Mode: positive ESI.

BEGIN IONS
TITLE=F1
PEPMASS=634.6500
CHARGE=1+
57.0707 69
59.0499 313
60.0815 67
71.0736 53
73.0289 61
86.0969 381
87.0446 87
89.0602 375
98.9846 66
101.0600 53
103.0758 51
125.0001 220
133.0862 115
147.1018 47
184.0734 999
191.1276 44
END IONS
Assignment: Low-mass fragments fit 89.0602 C4H9O2+, 87.0446 C4H7O2+, 86.0969 C5H12N+, 73.0289 C3H5O2+, 60.0815 C3H10N+, 59.0499 C3H7O+, 57.0707 C4H9+. Possible markers: 89.0602 (polyethylene glycol unit). Retention 541 s.

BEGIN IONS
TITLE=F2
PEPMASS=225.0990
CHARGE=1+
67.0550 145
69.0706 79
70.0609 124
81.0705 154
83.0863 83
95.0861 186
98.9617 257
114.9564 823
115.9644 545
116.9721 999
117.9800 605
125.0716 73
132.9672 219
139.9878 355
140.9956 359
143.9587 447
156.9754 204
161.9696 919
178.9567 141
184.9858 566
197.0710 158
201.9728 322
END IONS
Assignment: Likely inorganic or metal-containing ion. A better scan would help confirm this. Confidence 0.78. Retention 542 s.

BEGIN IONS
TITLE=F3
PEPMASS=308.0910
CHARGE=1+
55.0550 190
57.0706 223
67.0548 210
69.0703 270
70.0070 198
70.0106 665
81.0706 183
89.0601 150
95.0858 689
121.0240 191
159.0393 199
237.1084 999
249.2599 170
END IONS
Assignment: Best ion formula, uncertain: C18H14NO4+. A better scan would help confirm this. Retention 542 s.

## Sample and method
Sample origin: Papio
Mass spectrometer: Q Exactive
Preparation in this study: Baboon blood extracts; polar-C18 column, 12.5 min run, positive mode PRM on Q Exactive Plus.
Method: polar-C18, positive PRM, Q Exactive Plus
Material: blood
Dataset: Massive UTEP BB Pos PRM 04192019
